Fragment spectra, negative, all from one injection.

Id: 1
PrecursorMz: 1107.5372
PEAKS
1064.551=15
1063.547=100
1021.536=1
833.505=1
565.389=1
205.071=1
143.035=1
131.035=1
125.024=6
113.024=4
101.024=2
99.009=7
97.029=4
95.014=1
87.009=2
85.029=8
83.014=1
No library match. Formula: undetermined. Mass differences fit CO2 to 1063.547. Fragments with one fitting formula: 125.024 C6H5O3-, 99.009 C4H3O3-, 85.029 C4H5O2-. Energy setting: 27.5.

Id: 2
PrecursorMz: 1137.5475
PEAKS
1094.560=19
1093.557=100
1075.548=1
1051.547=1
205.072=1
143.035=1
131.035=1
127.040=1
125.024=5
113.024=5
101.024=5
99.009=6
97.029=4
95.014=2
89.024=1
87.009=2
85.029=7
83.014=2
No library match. Formula: undetermined. Mass differences fit CO2 to 1093.557. Fragments with one fitting formula: 113.024 C5H5O3-, 101.024 C4H5O3-, 99.009 C4H3O3-, 85.029 C4H5O2-. Energy setting: 27.5.

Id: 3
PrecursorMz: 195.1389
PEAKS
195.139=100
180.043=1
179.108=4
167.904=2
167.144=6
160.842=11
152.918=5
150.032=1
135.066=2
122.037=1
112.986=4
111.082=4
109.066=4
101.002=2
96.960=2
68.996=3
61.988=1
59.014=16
Ion formula probably C12H19O2-. This spectrum alone may not be enough to confirm it. (p = 0.80). Energy setting: 27.5.
Peaks: 195.139 C12H19O2- precursor; 179.108 C11H15O2-; 167.144 C11H19O-; 111.082 C7H11O-; 109.066 C7H9O-; 59.014 C2H3O2-

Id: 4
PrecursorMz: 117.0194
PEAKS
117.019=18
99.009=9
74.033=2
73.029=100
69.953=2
Likely Succinic acid, O=C(O)CCC(=O)O (C4H6O4, [M-H]-). (p = 0.73). Energy setting: 27.5.
Candidates for C4H6O4 [M-H]-, with the chance of each: Succinic acid, O=C(O)CCC(=O)O, p=73%; something else, p=27%
Peaks: 117.019 C4H5O4- precursor; 99.009 C4H3O3-; 73.029 C3H5O2-

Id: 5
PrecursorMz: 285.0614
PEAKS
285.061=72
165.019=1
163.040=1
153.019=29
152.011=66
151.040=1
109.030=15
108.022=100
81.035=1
Tentatively O=C(O)c1cc(OC2OCC(O)C(O)C2O)ccc1O or a related isomer (C12H14O8, [M-H]-). Likely class: Organooxygen compounds. (p = 0.53). Energy setting: 27.5.
Candidates for C12H14O8 [M-H]-, with the chance of each: O=C(O)c1cc(OC2OCC(O)C(O)C2O)ccc1O, p=41%; 2,3-dihydroxybenzoic acid, O=C(O)c1cccc(OC2OCC(O)C(O)C2O)c1O, p=4%; something else, p=55%
Peaks: 285.061 C12H13O8- precursor; 153.019 C7H5O4-; 152.011 C7H4O4-•; 109.030 C6H5O2-; 108.022 C6H4O2-•

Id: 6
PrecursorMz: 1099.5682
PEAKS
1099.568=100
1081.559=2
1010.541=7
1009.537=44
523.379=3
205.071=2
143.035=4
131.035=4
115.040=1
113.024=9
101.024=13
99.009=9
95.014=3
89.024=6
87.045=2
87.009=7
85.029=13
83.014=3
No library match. Formula: undetermined. Fragments with one fitting formula: 113.024 C5H5O3-, 101.024 C4H5O3-, 99.009 C4H3O3-, 95.014 C5H3O2-, 89.024 C3H5O3-, 87.009 C3H3O3-, 85.029 C4H5O2-, 83.014 C4H3O2-. Energy setting: 27.5.

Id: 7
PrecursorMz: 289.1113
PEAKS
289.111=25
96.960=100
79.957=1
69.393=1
The ion is C13H21O5S-. (p = 1.00). Energy setting: 27.5.
Peaks: 289.111 C13H21O5S- precursor; 96.960 HO4S-

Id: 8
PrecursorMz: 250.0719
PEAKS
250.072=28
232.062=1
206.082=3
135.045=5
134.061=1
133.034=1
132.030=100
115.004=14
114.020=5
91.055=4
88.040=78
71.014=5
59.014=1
Likely Phenylacetylaspartic acid, O=C(O)CC(NC(=O)Cc1ccccc1)C(=O)O (C12H13NO5, [M-H]-). Likely class: Carboxylic acids and derivatives. (p = 0.85). Energy setting: 27.5.
Candidates for C12H13NO5 [M-H]-, with the chance of each: Phenylacetylaspartic acid, O=C(O)CC(NC(=O)Cc1ccccc1)C(=O)O, p=85%; something else, p=15%
Peaks: 250.072 C12H12NO5- precursor; 135.045 C8H7O2-; 132.030 C4H6NO4- (*NC(CC(=O)O)C(=O)O); 115.004 C4H3O4- (*C(CC(=O)O)C(=O)O); 114.020 C4H4NO3-; 88.040 C3H6NO2-; 71.014 C3H3O2-

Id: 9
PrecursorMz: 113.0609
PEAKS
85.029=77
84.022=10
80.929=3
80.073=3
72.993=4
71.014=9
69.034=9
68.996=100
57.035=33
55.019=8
Ion C6H9O2-, likely [M-H]- of C6H10O2; structure open. (p = 1.00). Energy setting: 27.5.
Candidates for C6H10O2 [M-H]-, with the chance of each: Ethyl methacrylate, C=C(C)C(=O)OCC, p=44%; Ethyl crotonate, CC=CC(=O)OCC, p=10%; 2-Hexenoic acid, CCCC=CC(=O)O, p=9%; 3-ethoxy-2-methylprop-2-enal, CCOC=C(C)C=O, p=7%; something else, p=30%
Peaks: 85.029 C4H5O2-; 71.014 C3H3O2-; 69.034 C4H5O-; 57.035 C3H5O-; 55.019 C3H3O-

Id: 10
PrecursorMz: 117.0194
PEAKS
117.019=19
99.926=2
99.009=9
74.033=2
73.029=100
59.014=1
Likely Succinic acid, O=C(O)CCC(=O)O (C4H6O4, [M-H]-). (p = 0.73). Energy setting: 27.5.
Candidates for C4H6O4 [M-H]-, with the chance of each: Succinic acid, O=C(O)CCC(=O)O, p=73%; something else, p=27%
Peaks: 117.019 C4H5O4- precursor; 99.009 C4H3O3-; 73.029 C3H5O2-

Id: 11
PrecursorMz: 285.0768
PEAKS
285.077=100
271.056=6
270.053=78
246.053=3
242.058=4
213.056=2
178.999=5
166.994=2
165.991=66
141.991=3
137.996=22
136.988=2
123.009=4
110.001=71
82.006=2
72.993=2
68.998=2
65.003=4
Likely Dihydrooroxylin A, COc1c(O)cc2c(c1O)C(=O)CC(c1ccccc1)O2 or a close isomer (C16H14O5, [M-H]-). Likely class: Flavonoids. (p = 0.89). Energy setting: 27.5.
Candidates for C16H14O5 [M-H]-, with the chance of each: Dihydrooroxylin A, COc1c(O)cc2c(c1O)C(=O)CC(c1ccccc1)O2, p=28%; Dihydrowogonin, COc1c(O)cc(O)c2c1OC(c1ccccc1)CC2=O, p=5%; something else, p=67%
Peaks: 285.077 C16H13O5- precursor; 270.053 C15H10O5-•; 65.003 C4HO-

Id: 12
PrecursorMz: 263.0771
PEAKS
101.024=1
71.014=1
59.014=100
Ion C10H15O8-, likely [M-H]- of C10H16O8; structure open. (p = 0.81). Energy setting: 27.5.
Peaks: 59.014 C2H3O2-

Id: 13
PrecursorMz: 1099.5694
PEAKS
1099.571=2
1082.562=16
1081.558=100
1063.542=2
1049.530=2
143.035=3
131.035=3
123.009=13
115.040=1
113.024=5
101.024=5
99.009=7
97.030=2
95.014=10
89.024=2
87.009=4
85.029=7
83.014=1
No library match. Formula: undetermined. Mass differences fit H2O to 1081.558. Fragments with one fitting formula: 113.024 C5H5O3-, 99.009 C4H3O3-, 95.014 C5H3O2-, 85.029 C4H5O2-. Energy setting: 27.5.

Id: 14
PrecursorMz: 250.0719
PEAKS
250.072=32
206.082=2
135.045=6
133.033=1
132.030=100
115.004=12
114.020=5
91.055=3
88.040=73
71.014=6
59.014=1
Likely Phenylacetylaspartic acid, O=C(O)CC(NC(=O)Cc1ccccc1)C(=O)O (C12H13NO5, [M-H]-). Likely class: Carboxylic acids and derivatives. (p = 0.85). Energy setting: 27.5.
Candidates for C12H13NO5 [M-H]-, with the chance of each: Phenylacetylaspartic acid, O=C(O)CC(NC(=O)Cc1ccccc1)C(=O)O, p=85%; something else, p=15%
Peaks: 250.072 C12H12NO5- precursor; 135.045 C8H7O2-; 132.030 C4H6NO4- (*NC(CC(=O)O)C(=O)O); 115.004 C4H3O4- (*C(CC(=O)O)C(=O)O); 114.020 C4H4NO3-; 88.040 C3H6NO2-; 71.014 C3H3O2-

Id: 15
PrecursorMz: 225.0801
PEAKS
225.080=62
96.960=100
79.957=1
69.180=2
Ion formula probably C8H17O5S-. Likely class: Organic sulfuric acids and derivatives. (p = 0.82). Energy setting: 27.5.
Peaks: 225.080 C8H17O5S- precursor; 96.960 HO4S-

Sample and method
Source given for the study: Erythrina variegata
MS platform: Q Exactive
Project: Reference metabolome of Erythrina variegata, several tissues, redundant spectra removed
